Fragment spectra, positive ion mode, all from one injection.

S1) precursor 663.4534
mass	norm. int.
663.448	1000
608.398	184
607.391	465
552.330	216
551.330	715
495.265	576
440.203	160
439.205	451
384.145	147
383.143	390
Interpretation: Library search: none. Formula: undetermined. Neutral losses: C4H8 to 607.391. Retention 618 s.

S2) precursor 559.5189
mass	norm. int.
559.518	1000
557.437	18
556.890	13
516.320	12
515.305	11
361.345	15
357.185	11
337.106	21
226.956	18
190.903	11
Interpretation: Ion formula C34H68N2NaO2+; adduct and structure open. This ion alone may not settle the call. Retention 624 s.

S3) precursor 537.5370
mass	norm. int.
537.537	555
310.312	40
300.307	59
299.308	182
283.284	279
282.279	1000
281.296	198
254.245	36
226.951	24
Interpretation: Tentatively N-[2-(hexadecanoylamino)ethyl]hexadecanamide, CCCCCCCCCCCCCCCC(=O)NCCNC(=O)CCCCCCCCCCCCCCC or a related isomer (C34H68N2O2, [M+H]+). This scan alone may not settle the call. Retention 625 s.
Structure candidates for C34H68N2O2 [M+H]+, most likely first: N-[2-(hexadecanoylamino)ethyl]hexadecanamide, CCCCCCCCCCCCCCCC(=O)NCCNC(=O)CCCCCCCCCCCCCCC: 0.70; none of these: 0.30
Peaks: 537.537: precursor; 282.279: C18H36NO+; 281.296: C18H37N2+

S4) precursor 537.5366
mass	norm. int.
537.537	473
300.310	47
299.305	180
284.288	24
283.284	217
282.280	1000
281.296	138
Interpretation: Tentatively N-[2-(hexadecanoylamino)ethyl]hexadecanamide, CCCCCCCCCCCCCCCC(=O)NCCNC(=O)CCCCCCCCCCCCCCC or a related isomer (C34H68N2O2, [M+H]+). Retention 626 s.
Structure candidates for C34H68N2O2 [M+H]+, most likely first: N-[2-(hexadecanoylamino)ethyl]hexadecanamide, CCCCCCCCCCCCCCCC(=O)NCCNC(=O)CCCCCCCCCCCCCCC: 0.68; none of these: 0.32
Peaks: 537.537: precursor; 299.305: C18H39N2O+; 282.280: C18H36NO+; 281.296: C18H37N2+

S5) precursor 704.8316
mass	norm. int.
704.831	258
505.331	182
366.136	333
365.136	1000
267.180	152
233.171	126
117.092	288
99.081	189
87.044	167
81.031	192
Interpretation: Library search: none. Formula: undetermined. By mass alone: 117.092 C6H13O2+, 99.081 C6H11O+, 87.044 C4H7O2+. Retention 626 s.

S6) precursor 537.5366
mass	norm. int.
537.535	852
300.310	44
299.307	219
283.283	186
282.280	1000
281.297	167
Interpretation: Tentatively N-[2-(hexadecanoylamino)ethyl]hexadecanamide, CCCCCCCCCCCCCCCC(=O)NCCNC(=O)CCCCCCCCCCCCCCC or a related isomer (C34H68N2O2, [M+H]+). Retention 628 s.
Structure candidates for C34H68N2O2 [M+H]+, most likely first: N-[2-(hexadecanoylamino)ethyl]hexadecanamide, CCCCCCCCCCCCCCCC(=O)NCCNC(=O)CCCCCCCCCCCCCCC: 0.68; none of these: 0.32
Peaks: 537.535: precursor; 299.307: C18H39N2O+; 282.280: C18H36NO+

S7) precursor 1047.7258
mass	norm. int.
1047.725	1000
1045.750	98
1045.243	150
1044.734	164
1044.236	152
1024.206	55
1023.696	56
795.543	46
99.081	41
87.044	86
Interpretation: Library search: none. Formula: undetermined. By mass alone: 99.081 C6H11O+, 87.044 C4H7O2+. Retention 628 s.

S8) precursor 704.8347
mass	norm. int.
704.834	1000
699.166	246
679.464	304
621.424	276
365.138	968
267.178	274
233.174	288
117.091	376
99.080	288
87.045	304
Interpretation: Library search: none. Formula: undetermined. By mass alone: 117.091 C6H13O2+, 87.045 C4H7O2+. Retention 630 s.

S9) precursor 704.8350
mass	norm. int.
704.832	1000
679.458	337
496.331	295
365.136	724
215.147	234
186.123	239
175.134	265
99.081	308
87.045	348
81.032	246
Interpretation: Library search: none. Formula: undetermined. By mass alone: 99.081 C6H11O+, 87.045 C4H7O2+. Retention 631 s.

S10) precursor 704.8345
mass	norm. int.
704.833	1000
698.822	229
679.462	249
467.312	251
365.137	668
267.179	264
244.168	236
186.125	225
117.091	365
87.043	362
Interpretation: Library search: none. Formula: undetermined. By mass alone: 117.091 C6H13O2+, 87.043 C4H7O2+. Retention 631 s.

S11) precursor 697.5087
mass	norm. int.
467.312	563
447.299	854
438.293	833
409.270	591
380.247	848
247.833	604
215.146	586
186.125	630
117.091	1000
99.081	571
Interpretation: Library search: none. Formula: undetermined. By mass alone: 117.091 C6H13O2+, 99.081 C6H11O+. Retention 634 s.

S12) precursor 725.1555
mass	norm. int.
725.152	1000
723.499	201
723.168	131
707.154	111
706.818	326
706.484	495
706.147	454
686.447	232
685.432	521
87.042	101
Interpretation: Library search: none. Formula: undetermined. Retention 638 s.

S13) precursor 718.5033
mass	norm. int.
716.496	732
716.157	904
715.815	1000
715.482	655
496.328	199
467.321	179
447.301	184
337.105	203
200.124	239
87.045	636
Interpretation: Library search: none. Formula: undetermined. By mass alone: 87.045 C4H7O2+. Retention 643 s.

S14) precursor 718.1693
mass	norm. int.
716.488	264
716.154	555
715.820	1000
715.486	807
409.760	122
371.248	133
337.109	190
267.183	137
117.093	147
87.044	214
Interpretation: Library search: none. Formula: undetermined. By mass alone: 87.044 C4H7O2+. Retention 644 s.

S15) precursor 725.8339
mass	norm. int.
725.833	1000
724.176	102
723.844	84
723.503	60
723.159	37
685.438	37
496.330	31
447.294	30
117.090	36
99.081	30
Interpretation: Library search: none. Formula: undetermined. By mass alone: 99.081 C6H11O+. Retention 646 s.

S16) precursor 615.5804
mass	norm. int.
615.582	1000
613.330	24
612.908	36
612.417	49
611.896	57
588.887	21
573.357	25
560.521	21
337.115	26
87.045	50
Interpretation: Best ion formula, uncertain: C38H76N2NaO2+. This ion alone may not settle the call. Retention 648 s.

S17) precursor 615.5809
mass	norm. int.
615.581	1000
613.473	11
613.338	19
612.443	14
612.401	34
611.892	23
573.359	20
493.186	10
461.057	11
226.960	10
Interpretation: Best ion formula, uncertain: C38H76N2NaO2+. This ion alone may not settle the call. Retention 649 s.

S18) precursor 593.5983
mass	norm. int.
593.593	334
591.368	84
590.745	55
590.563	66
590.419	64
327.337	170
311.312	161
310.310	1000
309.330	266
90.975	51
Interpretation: Tentatively CCCCCCCCCCCCCCCCCC(=O)NCCNC(=O)CCCCCCCCCCCCCCCCC or a related isomer (C38H76N2O2, [M+H]+). This scan alone may not settle the call. Retention 650 s.
Structure candidates for C38H76N2O2 [M+H]+, most likely first: CCCCCCCCCCCCCCCCCC(=O)NCCNC(=O)CCCCCCCCCCCCCCCCC: 0.64; CC(C)CCCCCCCCCCCCCCC(=O)NCCNC(=O)CCCCCCCCCCCCCCC(C)C: 0.04; none of these: 0.32
Peaks: 593.593: precursor; 327.337: C20H43N2O+; 310.310: C20H40NO+

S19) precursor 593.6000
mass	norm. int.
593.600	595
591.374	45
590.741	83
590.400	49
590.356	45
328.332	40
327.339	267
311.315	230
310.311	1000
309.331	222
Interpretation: Tentatively CCCCCCCCCCCCCCCCCC(=O)NCCNC(=O)CCCCCCCCCCCCCCCCC or a related isomer (C38H76N2O2, [M+H]+). This scan alone may not settle the call. Retention 651 s.
Structure candidates for C38H76N2O2 [M+H]+, most likely first: CCCCCCCCCCCCCCCCCC(=O)NCCNC(=O)CCCCCCCCCCCCCCCCC: 0.62; CC(C)CCCCCCCCCCCCCCC(=O)NCCNC(=O)CCCCCCCCCCCCCCC(C)C: 0.07; none of these: 0.31
Peaks: 593.600: precursor; 310.311: C20H40NO+

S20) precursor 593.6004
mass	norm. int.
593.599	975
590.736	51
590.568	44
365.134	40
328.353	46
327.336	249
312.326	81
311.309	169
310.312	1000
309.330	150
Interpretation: Ion formula C38H77N2O2+; adduct and structure open. This scan alone may not settle the call. Retention 652 s.

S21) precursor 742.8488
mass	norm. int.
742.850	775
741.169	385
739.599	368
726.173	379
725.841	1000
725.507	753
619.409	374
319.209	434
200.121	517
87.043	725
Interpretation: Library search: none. Formula: undetermined. By mass alone: 87.043 C4H7O2+. Retention 655 s.

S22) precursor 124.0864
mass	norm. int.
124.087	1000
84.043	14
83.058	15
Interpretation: Ion formula C6H10N3+; adduct and structure open. This scan alone may not settle the call. Retention 659 s.

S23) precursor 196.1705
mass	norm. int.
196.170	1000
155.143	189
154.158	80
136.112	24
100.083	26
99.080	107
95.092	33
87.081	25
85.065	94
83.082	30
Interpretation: Best ion formula, uncertain: C12H22NO+. Retention 661 s.
Peaks: 196.170: precursor; 155.143: C10H19O+; 154.158: C10H20N+; 136.112: C9H14N+; 99.080: C6H11O+; 87.081: C5H11O+; 85.065: C5H9O+

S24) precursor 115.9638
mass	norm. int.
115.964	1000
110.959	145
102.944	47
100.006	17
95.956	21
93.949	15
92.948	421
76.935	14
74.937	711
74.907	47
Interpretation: Likely inorganic or metal-containing ion. Retention 664 s.

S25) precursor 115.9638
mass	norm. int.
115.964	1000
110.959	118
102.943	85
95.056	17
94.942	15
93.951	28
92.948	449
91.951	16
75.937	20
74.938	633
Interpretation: Likely inorganic or metal-containing ion. Retention 664 s.

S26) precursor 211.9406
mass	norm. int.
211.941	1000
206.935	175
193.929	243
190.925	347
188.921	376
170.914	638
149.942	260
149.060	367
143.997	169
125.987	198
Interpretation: Likely inorganic or metal-containing ion. Retention 666 s.

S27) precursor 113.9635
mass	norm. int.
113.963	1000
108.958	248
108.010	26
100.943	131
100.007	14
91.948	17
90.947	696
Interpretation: Likely inorganic or metal-containing ion. Retention 667 s.

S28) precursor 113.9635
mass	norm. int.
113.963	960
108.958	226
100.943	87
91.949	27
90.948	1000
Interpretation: Likely inorganic or metal-containing ion. Retention 668 s.

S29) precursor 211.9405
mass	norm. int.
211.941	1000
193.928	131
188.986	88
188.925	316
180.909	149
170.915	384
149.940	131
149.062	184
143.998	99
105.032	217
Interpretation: Likely inorganic or metal-containing ion. Retention 668 s.

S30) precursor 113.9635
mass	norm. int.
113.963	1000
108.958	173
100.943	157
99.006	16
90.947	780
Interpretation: Likely inorganic or metal-containing ion. Retention 669 s.

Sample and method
Sample origin: Homo sapiens
Acquired on: maXis
Material: feces
Data set: Danone fermentation study
Accession: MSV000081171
